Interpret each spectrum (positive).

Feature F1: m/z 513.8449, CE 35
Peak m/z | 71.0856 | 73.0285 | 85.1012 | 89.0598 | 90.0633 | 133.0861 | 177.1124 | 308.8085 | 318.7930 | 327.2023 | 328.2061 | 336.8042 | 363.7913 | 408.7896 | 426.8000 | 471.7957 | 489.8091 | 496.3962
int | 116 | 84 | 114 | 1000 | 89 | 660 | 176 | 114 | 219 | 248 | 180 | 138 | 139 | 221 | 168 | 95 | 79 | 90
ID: Likely inorganic or metal-containing ion. A better scan would help confirm this. RT = 72 s

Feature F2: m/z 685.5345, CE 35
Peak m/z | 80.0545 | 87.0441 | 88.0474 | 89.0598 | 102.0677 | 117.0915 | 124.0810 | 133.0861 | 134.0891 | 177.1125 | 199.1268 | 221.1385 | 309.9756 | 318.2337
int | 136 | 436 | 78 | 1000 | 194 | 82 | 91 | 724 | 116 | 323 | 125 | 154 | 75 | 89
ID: Low-mass fragments fit 133.0861 C6H13O3+, 117.0915 C6H13O2+, 89.0598 C4H9O2+, 87.0441 C4H7O2+. RT = 78 s

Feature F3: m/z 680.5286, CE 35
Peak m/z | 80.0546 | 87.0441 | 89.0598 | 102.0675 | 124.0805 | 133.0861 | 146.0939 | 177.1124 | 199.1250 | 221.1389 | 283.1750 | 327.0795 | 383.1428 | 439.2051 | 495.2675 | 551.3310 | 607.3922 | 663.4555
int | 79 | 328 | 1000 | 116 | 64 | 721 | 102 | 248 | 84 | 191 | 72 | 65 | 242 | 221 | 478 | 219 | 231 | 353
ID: Low-mass fragments fit 133.0861 C6H13O3+, 89.0598 C4H9O2+, 87.0441 C4H7O2+. RT = 78 s

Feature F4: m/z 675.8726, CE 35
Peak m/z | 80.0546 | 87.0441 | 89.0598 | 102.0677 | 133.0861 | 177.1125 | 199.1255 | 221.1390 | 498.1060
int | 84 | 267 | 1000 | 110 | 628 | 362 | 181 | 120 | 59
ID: Low-mass fragments fit 133.0861 C6H13O3+, 89.0598 C4H9O2+, 87.0441 C4H7O2+. RT = 78 s

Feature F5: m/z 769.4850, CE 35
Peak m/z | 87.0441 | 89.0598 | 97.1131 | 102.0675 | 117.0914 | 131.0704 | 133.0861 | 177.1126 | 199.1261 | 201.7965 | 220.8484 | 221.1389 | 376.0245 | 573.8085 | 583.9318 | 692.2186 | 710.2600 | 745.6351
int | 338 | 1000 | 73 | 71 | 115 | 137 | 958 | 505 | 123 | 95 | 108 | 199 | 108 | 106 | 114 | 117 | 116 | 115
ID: Low-mass fragments fit 133.0861 C6H13O3+, 131.0704 C6H11O3+, 117.0914 C6H13O2+, 89.0598 C4H9O2+, 87.0441 C4H7O2+. The spectrum may be mixed. RT = 78 s

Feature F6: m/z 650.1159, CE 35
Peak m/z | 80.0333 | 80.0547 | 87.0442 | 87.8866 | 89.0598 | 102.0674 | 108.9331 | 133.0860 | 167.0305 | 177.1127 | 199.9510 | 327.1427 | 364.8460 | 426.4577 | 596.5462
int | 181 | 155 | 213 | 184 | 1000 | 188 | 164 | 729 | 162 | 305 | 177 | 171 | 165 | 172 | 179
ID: Low-mass fragments fit 133.0860 C6H13O3+, 89.0598 C4H9O2+, 87.0442 C4H7O2+. RT = 77 s

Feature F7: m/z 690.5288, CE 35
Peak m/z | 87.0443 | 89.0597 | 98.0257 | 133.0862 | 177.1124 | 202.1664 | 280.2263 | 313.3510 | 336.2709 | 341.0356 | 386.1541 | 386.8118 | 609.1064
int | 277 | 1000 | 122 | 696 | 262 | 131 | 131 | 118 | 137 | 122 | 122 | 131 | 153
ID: Low-mass fragments fit 133.0862 C6H13O3+, 89.0597 C4H9O2+, 87.0443 C4H7O2+. The spectrum may be mixed. RT = 74 s

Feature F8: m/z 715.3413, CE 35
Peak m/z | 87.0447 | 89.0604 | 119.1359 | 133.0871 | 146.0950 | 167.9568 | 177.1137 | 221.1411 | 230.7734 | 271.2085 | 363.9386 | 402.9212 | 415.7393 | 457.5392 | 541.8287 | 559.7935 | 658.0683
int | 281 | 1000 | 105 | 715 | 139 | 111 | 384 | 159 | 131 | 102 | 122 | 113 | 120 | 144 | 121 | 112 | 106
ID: Low-mass fragments fit 89.0604 C4H9O2+, 87.0447 C4H7O2+. RT = 79 s

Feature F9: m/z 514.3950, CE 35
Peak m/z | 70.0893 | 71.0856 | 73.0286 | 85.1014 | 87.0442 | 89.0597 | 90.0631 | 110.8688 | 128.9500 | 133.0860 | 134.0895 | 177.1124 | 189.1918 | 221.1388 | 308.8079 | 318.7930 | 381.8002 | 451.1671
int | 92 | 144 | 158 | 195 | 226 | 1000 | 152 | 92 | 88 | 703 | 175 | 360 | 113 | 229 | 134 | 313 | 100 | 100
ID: Ion formula probably C25H56NO9+. A better scan would help confirm this. RT = 72 s.
Peak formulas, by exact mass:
- 71.0856 C5H11+
- 73.0286 C3H5O2+
- 85.1014 C6H13+
- 87.0442 C4H7O2+
- 89.0597 C4H9O2+
- 133.0860 C6H13O3+
- 177.1124 C8H17O4+
- 221.1388 C10H21O5+
Candidates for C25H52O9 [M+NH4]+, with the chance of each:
- 29% CCCCCCCCCOCCOCCOCCOCCOCCOCCOCCOCCO
- 71% something else

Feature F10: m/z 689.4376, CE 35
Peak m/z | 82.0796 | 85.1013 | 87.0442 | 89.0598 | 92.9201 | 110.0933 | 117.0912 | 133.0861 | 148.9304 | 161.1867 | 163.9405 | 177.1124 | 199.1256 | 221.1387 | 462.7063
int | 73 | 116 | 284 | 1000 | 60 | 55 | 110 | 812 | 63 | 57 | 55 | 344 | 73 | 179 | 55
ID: Formula candidates: C34H67NaO10P+ 0.64. The first would be C34H67O10P as [M+Na]+. If C34H67NaO10P+: main product ions: 117.0912 C6H13O2+, 87.0442 C4H7O2+, 85.1013 C6H13+. RT = 79 s

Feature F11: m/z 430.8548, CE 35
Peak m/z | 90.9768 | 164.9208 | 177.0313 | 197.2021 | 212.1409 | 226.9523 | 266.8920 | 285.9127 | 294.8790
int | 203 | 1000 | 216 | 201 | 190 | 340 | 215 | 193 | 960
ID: Likely inorganic or metal-containing ion. RT = 72 s

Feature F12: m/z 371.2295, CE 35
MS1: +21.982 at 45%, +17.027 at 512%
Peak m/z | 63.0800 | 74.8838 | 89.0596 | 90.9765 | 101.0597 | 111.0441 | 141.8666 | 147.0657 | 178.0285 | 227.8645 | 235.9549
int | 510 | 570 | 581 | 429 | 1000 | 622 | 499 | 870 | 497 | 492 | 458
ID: Ion formula C16H35O9+; adduct and structure open. A better scan would help confirm this. RT = 74 s

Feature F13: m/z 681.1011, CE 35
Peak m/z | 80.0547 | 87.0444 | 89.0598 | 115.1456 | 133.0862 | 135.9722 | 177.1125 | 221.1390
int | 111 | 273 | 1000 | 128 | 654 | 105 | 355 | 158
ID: Formula candidates: C21H29O25+ 0.88. The first would be C21H28O25 as [M+H]+. If C21H29O25+: fragments: 221.1390 C10H21O5+, 177.1125 C8H17O4+, 133.0862 C6H13O3+, 89.0598 C4H9O2+, 87.0444 C4H7O2+. RT = 78 s

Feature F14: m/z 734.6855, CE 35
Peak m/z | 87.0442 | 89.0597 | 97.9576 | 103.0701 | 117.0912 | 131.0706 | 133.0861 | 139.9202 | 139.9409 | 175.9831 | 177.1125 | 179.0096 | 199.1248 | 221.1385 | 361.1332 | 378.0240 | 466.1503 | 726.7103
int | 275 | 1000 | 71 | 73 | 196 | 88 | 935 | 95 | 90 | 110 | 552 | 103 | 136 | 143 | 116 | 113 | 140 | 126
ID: Low-mass fragments fit 133.0861 C6H13O3+, 131.0706 C6H11O3+, 117.0912 C6H13O2+, 89.0597 C4H9O2+, 87.0442 C4H7O2+. RT = 79 s

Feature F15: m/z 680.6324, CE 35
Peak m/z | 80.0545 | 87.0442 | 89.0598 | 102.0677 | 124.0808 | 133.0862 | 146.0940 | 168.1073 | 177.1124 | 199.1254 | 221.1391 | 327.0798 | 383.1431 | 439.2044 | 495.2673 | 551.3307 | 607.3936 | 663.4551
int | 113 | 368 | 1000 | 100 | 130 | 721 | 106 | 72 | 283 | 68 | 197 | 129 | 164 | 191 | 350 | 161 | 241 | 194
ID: Low-mass fragments fit 133.0862 C6H13O3+, 89.0598 C4H9O2+, 87.0442 C4H7O2+. RT = 79 s

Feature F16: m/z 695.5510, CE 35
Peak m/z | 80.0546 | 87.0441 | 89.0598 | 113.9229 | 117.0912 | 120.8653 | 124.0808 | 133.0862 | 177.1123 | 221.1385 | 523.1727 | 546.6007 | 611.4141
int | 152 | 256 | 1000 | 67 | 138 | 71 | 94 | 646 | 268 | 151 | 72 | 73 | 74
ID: Low-mass fragments fit 133.0862 C6H13O3+, 117.0912 C6H13O2+, 89.0598 C4H9O2+, 87.0441 C4H7O2+. RT = 78 s

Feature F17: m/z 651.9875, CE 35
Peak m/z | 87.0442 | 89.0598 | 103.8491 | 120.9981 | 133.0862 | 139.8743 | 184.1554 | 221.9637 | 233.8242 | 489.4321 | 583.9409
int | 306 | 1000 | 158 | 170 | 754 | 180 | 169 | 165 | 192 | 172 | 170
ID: Low-mass fragments fit 133.0862 C6H13O3+, 89.0598 C4H9O2+, 87.0442 C4H7O2+. The spectrum may be mixed. RT = 75 s

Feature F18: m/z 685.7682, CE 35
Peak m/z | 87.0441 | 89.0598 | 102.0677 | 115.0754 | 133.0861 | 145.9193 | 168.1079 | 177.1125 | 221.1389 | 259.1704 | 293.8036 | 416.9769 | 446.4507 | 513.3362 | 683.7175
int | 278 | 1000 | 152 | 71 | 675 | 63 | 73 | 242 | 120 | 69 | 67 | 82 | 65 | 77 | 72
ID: Low-mass fragments fit 133.0861 C6H13O3+, 115.0754 C6H11O2+, 89.0598 C4H9O2+, 87.0441 C4H7O2+. The spectrum may be mixed. RT = 79 s

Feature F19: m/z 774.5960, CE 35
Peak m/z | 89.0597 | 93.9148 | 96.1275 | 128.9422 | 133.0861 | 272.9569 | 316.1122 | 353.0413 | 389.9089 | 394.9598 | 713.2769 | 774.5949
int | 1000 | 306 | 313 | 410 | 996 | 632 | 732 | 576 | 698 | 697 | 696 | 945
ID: Ion formula probably C39H84NO13+. A better scan would help confirm this. RT = 75 s

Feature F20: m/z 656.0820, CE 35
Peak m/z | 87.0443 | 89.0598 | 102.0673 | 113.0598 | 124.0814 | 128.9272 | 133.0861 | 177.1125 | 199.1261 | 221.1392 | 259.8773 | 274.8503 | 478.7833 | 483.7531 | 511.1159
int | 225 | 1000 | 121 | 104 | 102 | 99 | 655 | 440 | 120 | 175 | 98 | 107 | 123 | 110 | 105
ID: Low-mass fragments fit 133.0861 C6H13O3+, 113.0598 C6H9O2+, 89.0598 C4H9O2+, 87.0443 C4H7O2+. RT = 78 s

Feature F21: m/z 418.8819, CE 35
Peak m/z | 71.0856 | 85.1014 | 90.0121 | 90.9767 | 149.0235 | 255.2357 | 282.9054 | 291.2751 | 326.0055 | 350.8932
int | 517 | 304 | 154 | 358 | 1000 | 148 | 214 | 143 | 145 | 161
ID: Low-mass fragments fit 85.1014 C6H13+, 71.0856 C5H11+. The spectrum may be mixed. RT = 73 s

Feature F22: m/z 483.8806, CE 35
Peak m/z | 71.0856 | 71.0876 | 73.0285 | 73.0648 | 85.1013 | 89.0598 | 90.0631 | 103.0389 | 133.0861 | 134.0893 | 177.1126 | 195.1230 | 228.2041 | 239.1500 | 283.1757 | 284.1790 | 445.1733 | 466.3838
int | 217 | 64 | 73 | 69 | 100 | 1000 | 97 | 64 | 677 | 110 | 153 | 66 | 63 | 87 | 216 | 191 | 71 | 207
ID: Low-mass fragments fit 133.0861 C6H13O3+, 103.0389 C4H7O3+, 89.0598 C4H9O2+, 85.1013 C6H13+, 73.0648 C4H9O+, 73.0285 C3H5O2+, 71.0856 C5H11+. The spectrum may be mixed. RT = 76 s

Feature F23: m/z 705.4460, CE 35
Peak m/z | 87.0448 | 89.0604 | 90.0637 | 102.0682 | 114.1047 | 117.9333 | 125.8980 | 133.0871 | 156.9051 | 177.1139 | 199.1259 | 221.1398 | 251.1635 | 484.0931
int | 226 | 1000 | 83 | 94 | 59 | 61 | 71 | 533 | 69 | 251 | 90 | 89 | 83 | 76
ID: Low-mass fragments fit 89.0604 C4H9O2+, 87.0448 C4H7O2+. The spectrum may be mixed. RT = 79 s

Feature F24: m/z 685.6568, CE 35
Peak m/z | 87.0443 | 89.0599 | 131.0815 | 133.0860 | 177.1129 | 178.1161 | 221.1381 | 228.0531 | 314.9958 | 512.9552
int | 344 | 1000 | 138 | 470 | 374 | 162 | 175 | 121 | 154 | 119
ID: Low-mass fragments fit 133.0860 C6H13O3+, 131.0815 C5H11N2O2+, 89.0599 C4H9O2+, 87.0443 C4H7O2+. The spectrum may be mixed. RT = 78 s

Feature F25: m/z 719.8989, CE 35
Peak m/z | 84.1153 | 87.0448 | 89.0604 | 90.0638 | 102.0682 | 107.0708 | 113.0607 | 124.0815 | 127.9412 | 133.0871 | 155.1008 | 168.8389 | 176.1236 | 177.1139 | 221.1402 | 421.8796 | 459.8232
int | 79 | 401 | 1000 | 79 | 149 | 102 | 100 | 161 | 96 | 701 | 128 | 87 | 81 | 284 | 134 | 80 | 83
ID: Low-mass fragments fit 107.0708 C4H11O3+, 89.0604 C4H9O2+, 87.0448 C4H7O2+. The spectrum may be mixed. RT = 78 s

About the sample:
Source: Homo sapiens
MS platform: Obitrap ID-X Tribrid
Method: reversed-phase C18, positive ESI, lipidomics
Decomposition stage: Fresh
Time: 2-10 days (fresh, pre-placement)
Material: tibial bone
Clinical group: deceased body donor
Study: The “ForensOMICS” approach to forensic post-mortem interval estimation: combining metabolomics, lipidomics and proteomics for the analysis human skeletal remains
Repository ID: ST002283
